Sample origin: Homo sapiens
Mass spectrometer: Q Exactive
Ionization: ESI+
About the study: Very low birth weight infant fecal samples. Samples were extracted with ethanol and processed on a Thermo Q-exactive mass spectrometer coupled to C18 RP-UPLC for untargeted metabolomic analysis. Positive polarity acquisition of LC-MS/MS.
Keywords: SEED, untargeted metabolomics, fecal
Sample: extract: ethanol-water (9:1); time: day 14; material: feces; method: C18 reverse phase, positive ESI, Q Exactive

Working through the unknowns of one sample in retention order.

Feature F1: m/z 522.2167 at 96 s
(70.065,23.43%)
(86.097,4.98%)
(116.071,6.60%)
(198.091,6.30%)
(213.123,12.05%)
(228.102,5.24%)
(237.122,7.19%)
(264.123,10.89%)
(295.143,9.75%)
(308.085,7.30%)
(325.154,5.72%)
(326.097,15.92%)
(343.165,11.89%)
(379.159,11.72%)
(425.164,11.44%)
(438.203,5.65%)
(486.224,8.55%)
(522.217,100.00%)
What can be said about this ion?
Low-mass fragments fit 116.071 C5H10NO2+, 86.097 C5H12N+, 70.065 C4H8N+. Commonly read as 86.097 (leucine or isoleucine immonium), 70.065 (proline immonium), though other structures fit. Formula: undetermined. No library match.

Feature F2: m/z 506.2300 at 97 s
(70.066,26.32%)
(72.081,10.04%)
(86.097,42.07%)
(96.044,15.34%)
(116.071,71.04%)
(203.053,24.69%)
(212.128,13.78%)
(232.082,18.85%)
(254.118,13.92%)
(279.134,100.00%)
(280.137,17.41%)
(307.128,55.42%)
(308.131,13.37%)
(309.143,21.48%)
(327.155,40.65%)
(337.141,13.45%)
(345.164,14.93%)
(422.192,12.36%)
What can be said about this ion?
Low-mass fragments fit 116.071 C5H10NO2+, 86.097 C5H12N+, 72.081 C4H10N+, 70.066 C4H8N+. Commonly read as 86.097 (leucine or isoleucine immonium), 70.066 (proline immonium), though other structures fit. Formula: undetermined. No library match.

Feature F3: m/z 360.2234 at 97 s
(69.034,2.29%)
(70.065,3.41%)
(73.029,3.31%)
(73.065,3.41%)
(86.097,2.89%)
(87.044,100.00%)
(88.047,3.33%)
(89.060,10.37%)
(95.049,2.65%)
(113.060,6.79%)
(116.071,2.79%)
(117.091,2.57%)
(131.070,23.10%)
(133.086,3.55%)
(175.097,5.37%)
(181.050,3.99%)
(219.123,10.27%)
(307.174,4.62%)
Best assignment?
Tentative composition C14H34NO9+.
Peak formulas, by exact mass: m/z 87.044 C4H7O2+ | m/z 89.060 C4H9O2+ | m/z 113.060 C6H9O2+ | m/z 131.070 C6H11O3+ | m/z 175.097 C8H15O4+ | m/z 307.174 C14H27O7+

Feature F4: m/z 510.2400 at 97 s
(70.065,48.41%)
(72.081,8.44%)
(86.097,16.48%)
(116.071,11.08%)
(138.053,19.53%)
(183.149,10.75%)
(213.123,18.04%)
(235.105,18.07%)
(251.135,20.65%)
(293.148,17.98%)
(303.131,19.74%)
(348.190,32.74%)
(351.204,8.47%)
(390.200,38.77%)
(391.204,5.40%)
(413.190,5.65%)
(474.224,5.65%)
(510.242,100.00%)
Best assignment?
Tentative composition C22H37N3NaO9+. This ion alone may not settle the call.
Peak formulas, by exact mass: m/z 70.065 C4H8N+ | m/z 72.081 C4H10N+ | m/z 86.097 C5H12N+ | m/z 116.071 C5H10NO2+ | m/z 138.053 C5H9NNaO2+ | m/z 183.149 C10H19N2O+ | m/z 213.123 C10H17N2O3+ | m/z 235.105 C10H16N2NaO3+ | m/z 251.135 C11H20N2NaO3+ | m/z 293.148 C13H22N2NaO4+ | m/z 303.131 C14H20N2NaO4+ | m/z 348.190 C16H27N3NaO4+ | m/z 390.200 C18H29N3NaO5+ | m/z 510.242 C22H37N3NaO9+ precursor

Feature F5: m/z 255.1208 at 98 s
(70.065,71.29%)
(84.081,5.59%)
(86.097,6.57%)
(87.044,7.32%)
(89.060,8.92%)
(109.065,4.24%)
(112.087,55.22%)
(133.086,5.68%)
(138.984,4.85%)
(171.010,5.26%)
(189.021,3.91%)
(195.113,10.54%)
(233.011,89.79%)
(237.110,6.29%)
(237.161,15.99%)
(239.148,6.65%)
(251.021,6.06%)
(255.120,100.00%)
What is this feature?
Low-mass fragments fit 89.060 C4H9O2+, 87.044 C4H7O2+, 86.097 C5H12N+, 84.081 C5H10N+, 70.065 C4H8N+. Commonly read as 70.065 (proline immonium), though other structures fit. Formula: undetermined. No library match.

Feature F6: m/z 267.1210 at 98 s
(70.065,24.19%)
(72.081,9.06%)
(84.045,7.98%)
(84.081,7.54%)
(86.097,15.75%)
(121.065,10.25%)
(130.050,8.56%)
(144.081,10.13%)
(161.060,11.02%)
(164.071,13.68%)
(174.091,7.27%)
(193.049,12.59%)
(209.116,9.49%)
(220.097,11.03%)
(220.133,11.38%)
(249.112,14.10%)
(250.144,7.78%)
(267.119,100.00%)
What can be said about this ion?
Losses from the precursor: H2O to 249.112. Low-mass fragments fit 144.081 C10H10N+, 130.050 C5H8NO3+, 86.097 C5H12N+, 84.081 C5H10N+, 84.045 C4H6NO+, 72.081 C4H10N+, 70.065 C4H8N+. Commonly read as 84.081 (lysine or pipecolate immonium), 84.045 (glutamate or glutamine fragment), 70.065 (proline immonium), though other structures fit. Formula: undetermined. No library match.

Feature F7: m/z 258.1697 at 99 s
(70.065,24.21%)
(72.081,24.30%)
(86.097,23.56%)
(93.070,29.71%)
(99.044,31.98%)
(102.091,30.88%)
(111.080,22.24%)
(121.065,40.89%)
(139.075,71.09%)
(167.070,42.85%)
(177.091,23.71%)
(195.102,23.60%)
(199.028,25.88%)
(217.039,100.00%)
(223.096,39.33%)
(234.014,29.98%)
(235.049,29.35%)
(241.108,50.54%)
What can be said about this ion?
Ion formula C13H24NO4+; adduct and structure open.
Peak formulas, by exact mass: m/z 93.070 C7H9+ | m/z 99.044 C5H7O2+ | m/z 111.080 C7H11O+ | m/z 121.065 C8H9O+ | m/z 139.075 C8H11O2+ | m/z 177.091 C11H13O2+ | m/z 195.102 C11H15O3+

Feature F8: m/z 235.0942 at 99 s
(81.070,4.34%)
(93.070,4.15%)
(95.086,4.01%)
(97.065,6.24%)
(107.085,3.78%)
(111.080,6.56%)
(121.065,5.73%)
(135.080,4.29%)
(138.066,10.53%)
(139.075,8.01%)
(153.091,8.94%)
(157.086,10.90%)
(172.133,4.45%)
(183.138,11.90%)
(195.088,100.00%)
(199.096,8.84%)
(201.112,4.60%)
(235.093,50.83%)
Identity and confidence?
Formula: undetermined. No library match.

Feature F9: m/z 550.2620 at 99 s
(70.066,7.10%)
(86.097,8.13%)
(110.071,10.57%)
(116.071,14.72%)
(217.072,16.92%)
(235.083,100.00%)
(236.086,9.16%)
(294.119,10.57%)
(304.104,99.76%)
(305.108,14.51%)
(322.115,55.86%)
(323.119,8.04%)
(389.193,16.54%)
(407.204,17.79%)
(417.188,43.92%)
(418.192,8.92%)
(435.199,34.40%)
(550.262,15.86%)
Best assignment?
C24H36N7O8+; most likely C24H35N7O8 as [M+H]+. No structure assigned. Likely class: Polypeptides.
Peak formulas, by exact mass: m/z 70.066 C4H8N+ | m/z 86.097 C5H12N+ | m/z 110.071 C5H8N3+ | m/z 116.071 C5H10NO2+ | m/z 322.115 C13H16N5O5+ | m/z 407.204 C18H27N6O5+ | m/z 417.188 C19H25N6O5+ | m/z 435.199 C19H27N6O6+ | m/z 550.262 C24H36N7O8+ precursor

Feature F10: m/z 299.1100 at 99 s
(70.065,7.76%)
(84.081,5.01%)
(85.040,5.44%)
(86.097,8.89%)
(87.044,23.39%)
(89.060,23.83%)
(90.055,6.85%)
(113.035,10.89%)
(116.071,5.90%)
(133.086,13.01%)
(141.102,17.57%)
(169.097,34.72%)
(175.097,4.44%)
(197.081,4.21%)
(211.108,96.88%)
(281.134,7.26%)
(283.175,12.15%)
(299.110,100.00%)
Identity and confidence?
Tentative composition C12H20NaO7+. This ion alone may not settle the call.

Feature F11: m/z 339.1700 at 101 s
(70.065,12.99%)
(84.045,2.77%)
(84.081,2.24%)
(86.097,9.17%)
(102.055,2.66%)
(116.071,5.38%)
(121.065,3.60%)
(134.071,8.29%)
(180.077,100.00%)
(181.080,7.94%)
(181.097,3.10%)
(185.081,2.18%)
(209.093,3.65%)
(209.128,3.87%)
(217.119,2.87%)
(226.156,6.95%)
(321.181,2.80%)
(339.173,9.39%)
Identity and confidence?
Tentative composition C20H23N2O3+. A better scan would help confirm this.

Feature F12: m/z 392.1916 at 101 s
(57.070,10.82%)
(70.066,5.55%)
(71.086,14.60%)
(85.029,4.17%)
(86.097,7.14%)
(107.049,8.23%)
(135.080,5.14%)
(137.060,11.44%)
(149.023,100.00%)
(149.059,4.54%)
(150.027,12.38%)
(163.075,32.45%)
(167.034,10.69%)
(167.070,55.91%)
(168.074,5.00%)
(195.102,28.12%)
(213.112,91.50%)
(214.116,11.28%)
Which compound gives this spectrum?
Tentatively Dihydrosyringin, COc1cc(CCCO)cc(OC)c1OC1OC(CO)C(O)C(O)C1O or a related isomer (C17H26O9, [M+NH4]+).
Peak formulas, by exact mass: m/z 57.070 C4H9+ | m/z 71.086 C5H11+ | m/z 85.029 C4H5O2+ | m/z 107.049 C7H7O+ | m/z 135.080 C9H11O+ | m/z 137.060 C8H9O2+ | m/z 149.023 C8H5O3+ | m/z 149.059 C9H9O2+ | m/z 163.075 C10H11O2+ | m/z 167.034 C8H7O4+ | m/z 167.070 C9H11O3+ | m/z 195.102 C11H15O3+ | m/z 213.112 C11H17O4+
Possible structures for C17H26O9 [M+NH4]+ (probability): Dihydrosyringin, COc1cc(CCCO)cc(OC)c1OC1OC(CO)C(O)C(O)C1O, p=0.34 | something else, p=0.66

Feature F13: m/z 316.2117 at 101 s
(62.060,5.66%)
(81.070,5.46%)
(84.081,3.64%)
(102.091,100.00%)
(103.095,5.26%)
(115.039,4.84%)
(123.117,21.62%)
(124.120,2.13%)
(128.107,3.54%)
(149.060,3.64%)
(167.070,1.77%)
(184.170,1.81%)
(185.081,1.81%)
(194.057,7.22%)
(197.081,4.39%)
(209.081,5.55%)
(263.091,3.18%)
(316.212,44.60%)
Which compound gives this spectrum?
C16H30NO5+; most likely C16H29NO5 as [M+H]+. No structure assigned.
Peak formulas, by exact mass: m/z 62.060 C2H8NO+ | m/z 81.070 C6H9+ | m/z 102.091 C5H12NO+ | m/z 115.039 C5H7O3+ | m/z 123.117 C9H15+ | m/z 316.212 C16H30NO5+ precursor
Possible structures for C16H29NO5 [M+H]+ (probability): COC(=O)CCC(=O)OCCN1C(C)(C)CC(O)CC1(C)C, p=0.11 | CC1(C)CC(OC(=O)CCCC(=O)O)CC(C)(C)N1CCO (in silico), p=0.03 | COC(=O)CCC(=O)OC1CC(C)(C)N(CCO)C(C)(C)C1 (in silico), p=0.03 | something else, p=0.83

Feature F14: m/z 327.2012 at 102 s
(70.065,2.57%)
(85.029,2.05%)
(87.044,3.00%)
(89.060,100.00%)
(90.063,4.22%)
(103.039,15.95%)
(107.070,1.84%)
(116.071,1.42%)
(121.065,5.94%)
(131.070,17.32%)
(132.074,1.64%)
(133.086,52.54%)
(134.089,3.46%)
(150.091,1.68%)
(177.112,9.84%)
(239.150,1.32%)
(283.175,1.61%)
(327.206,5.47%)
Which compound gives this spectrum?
[M+H]+ of C14H30O8; best candidate, uncertain: heptaethylene glycol, OCCOCCOCCOCCOCCOCCOCCO. Likely class: Organooxygen compounds.
Peak formulas, by exact mass: m/z 89.060 C4H9O2+ | m/z 103.039 C4H7O3+ | m/z 121.065 C8H9O+ | m/z 131.070 C6H11O3+ | m/z 133.086 C6H13O3+ | m/z 177.112 C8H17O4+
Possible structures for C14H30O8 [M+H]+ (probability): heptaethylene glycol, OCCOCCOCCOCCOCCOCCOCCO, p=0.56 | something else, p=0.44

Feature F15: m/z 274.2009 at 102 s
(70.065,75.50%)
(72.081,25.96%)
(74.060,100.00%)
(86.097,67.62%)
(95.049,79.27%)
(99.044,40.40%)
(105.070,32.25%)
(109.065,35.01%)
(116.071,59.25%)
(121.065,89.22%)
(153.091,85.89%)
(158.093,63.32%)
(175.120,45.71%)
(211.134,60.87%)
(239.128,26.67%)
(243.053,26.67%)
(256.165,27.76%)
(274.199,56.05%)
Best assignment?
Ion formula C14H28NO4+; adduct and structure open. A better scan would help confirm this.
Peak formulas, by exact mass: m/z 95.049 C6H7O+ | m/z 99.044 C5H7O2+ | m/z 105.070 C8H9+ | m/z 109.065 C7H9O+ | m/z 121.065 C8H9O+ | m/z 211.134 C12H19O3+ | m/z 274.199 C14H28NO4+ precursor

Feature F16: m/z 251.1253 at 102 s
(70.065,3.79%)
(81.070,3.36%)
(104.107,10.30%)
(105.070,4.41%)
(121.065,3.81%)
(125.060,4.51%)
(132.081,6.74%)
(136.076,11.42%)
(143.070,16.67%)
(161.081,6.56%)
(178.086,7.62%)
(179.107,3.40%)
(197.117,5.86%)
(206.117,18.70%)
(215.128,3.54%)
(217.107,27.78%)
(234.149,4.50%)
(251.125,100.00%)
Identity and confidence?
Low-mass fragments fit 132.081 C9H10N+, 125.060 C7H9O2+, 104.107 C5H14NO+, 81.070 C6H9+, 70.065 C4H8N+. Commonly read as 104.107 (choline), though other structures fit. Formula: undetermined. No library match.

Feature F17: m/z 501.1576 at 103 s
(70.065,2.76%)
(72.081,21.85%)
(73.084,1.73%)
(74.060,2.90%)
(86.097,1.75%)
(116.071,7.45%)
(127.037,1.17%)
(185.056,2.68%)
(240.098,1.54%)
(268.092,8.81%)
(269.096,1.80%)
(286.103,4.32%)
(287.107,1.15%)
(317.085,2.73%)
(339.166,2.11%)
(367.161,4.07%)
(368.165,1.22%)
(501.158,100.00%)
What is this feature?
Low-mass fragments fit 116.071 C5H10NO2+, 86.097 C5H12N+, 74.060 C3H8NO+, 72.081 C4H10N+, 70.065 C4H8N+. Formula: undetermined. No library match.

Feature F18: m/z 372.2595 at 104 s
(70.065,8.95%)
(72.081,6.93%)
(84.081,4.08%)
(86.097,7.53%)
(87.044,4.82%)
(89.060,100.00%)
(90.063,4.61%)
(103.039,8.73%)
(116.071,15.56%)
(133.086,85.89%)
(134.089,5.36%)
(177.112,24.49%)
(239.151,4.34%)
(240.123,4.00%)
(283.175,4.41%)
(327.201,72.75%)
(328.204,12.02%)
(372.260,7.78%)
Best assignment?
C16H38NO8+; most likely C16H34O8 as [M+NH4]+. No structure assigned. Likely class: Organooxygen compounds.
Peak formulas, by exact mass: m/z 87.044 C4H7O2+ | m/z 89.060 C4H9O2+ | m/z 103.039 C4H7O3+ | m/z 133.086 C6H13O3+ | m/z 177.112 C8H17O4+ | m/z 283.175 C12H27O7+ | m/z 327.201 C14H31O8+ | m/z 372.260 C16H38NO8+ precursor
Possible structures for C16H34O8 [M+NH4]+ (probability): CCOCCOCCOCCOCCOCCOCCOCCO, p=0.30 | CCC(O)COCCOCCOCCOCCOCCOCCO, p=0.05 | something else, p=0.65

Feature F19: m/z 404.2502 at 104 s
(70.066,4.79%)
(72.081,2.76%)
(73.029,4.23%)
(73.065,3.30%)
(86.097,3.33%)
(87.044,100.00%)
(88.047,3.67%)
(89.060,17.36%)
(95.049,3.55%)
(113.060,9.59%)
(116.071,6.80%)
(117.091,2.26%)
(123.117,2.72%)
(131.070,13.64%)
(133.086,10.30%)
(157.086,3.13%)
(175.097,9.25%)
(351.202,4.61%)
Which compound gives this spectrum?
Tentative composition C16H38NO10+. This ion alone may not settle the call.
Peak formulas, by exact mass: m/z 70.066 C4H8N+ | m/z 73.029 C3H5O2+ | m/z 87.044 C4H7O2+ | m/z 89.060 C4H9O2+ | m/z 113.060 C6H9O2+ | m/z 116.071 C5H10NO2+ | m/z 131.070 C6H11O3+ | m/z 133.086 C6H13O3+ | m/z 175.097 C8H15O4+ | m/z 351.202 C16H31O8+

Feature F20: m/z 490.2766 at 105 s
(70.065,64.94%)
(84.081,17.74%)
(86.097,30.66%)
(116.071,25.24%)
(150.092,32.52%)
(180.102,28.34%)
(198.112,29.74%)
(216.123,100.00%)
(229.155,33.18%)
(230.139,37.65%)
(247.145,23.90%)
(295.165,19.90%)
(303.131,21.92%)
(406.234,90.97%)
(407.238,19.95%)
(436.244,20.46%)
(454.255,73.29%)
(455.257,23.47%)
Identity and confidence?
Losses from the precursor: 2 H2O to 454.255, 3 H2O to 436.244. Low-mass fragments fit 150.092 C9H12NO+, 116.071 C5H10NO2+, 86.097 C5H12N+, 84.081 C5H10N+, 70.065 C4H8N+. Commonly read as 86.097 (leucine or isoleucine immonium), 84.081 (lysine or pipecolate immonium), 70.065 (proline immonium), though other structures fit. Formula candidates: C22H40N3O9+ (score 0.46, explains 96%). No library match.

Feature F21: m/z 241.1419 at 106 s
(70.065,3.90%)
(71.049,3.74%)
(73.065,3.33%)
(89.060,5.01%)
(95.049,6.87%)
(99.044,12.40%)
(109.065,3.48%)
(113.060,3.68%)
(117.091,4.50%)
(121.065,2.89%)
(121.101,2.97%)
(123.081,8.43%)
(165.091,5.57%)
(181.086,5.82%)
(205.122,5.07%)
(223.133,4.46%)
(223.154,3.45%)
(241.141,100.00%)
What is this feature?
Losses from the precursor: 2 H2O to 205.122. Low-mass fragments fit 121.101 C9H13+, 89.060 C4H9O2+, 73.065 C4H9O+, 71.049 C4H7O+, 70.065 C4H8N+. Commonly read as 89.060 (polyethylene glycol unit), 70.065 (proline immonium), though other structures fit. Formula: undetermined. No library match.

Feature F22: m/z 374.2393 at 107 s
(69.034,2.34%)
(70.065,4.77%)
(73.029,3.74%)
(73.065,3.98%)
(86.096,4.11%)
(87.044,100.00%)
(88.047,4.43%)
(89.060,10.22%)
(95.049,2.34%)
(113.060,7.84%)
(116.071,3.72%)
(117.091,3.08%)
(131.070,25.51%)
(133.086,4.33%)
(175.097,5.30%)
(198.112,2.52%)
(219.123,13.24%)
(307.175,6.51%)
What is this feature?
Tentative composition C15H36NO9+.
Peak formulas, by exact mass: m/z 87.044 C4H7O2+ | m/z 89.060 C4H9O2+ | m/z 113.060 C6H9O2+ | m/z 131.070 C6H11O3+ | m/z 133.086 C6H13O3+ | m/z 175.097 C8H15O4+ | m/z 307.175 C14H27O7+
Possible structures for C15H32O9 [M+NH4]+ (probability): COC(O)COCCOCCOCCOCCOCCOCCO, p=0.41 | something else, p=0.59

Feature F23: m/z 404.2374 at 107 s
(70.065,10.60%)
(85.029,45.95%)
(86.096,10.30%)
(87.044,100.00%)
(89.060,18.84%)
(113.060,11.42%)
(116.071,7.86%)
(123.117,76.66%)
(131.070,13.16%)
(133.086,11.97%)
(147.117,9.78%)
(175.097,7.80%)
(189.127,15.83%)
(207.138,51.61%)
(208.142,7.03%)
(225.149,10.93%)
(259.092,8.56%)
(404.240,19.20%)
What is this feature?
Low-mass fragments fit 147.117 C11H15+, 123.117 C9H15+, 116.071 C5H10NO2+, 89.060 C4H9O2+, 87.044 C4H7O2+, 86.096 C5H12N+, 85.029 C4H5O2+, 70.065 C4H8N+. Commonly read as 89.060 (polyethylene glycol unit), though other structures fit. Formula: undetermined. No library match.

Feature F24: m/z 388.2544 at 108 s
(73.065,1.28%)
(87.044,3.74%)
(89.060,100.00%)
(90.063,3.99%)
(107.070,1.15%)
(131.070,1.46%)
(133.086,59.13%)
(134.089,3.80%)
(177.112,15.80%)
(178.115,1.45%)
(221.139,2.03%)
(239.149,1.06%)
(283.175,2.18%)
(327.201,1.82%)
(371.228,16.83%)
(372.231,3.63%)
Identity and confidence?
[M+NH4]+ of C16H34O9, probably Octaethylene glycol, OCCOCCOCCOCCOCCOCCOCCOCCO. Likely class: Organooxygen compounds.
Peak formulas, by exact mass: m/z 89.060 C4H9O2+ (*CCOCCO) | m/z 133.086 C6H13O3+ (*CCOCCOCCO) | m/z 177.112 C8H17O4+ (*CCOCCOCCOCCO) | m/z 371.228 C16H35O9+
Possible structures for C16H34O9 [M+NH4]+ (probability): Octaethylene glycol, OCCOCCOCCOCCOCCOCCOCCOCCO, p=0.90 | something else, p=0.10

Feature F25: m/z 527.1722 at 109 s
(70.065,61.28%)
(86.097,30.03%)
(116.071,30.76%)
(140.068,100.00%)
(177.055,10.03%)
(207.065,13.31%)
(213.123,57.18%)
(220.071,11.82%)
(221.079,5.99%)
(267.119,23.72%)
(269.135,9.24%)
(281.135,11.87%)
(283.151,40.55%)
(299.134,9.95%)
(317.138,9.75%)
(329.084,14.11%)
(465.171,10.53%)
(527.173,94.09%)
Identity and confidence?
Low-mass fragments fit 116.071 C5H10NO2+, 86.097 C5H12N+, 70.065 C4H8N+. Commonly read as 86.097 (leucine or isoleucine immonium), 70.065 (proline immonium), though other structures fit. Formula: undetermined. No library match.
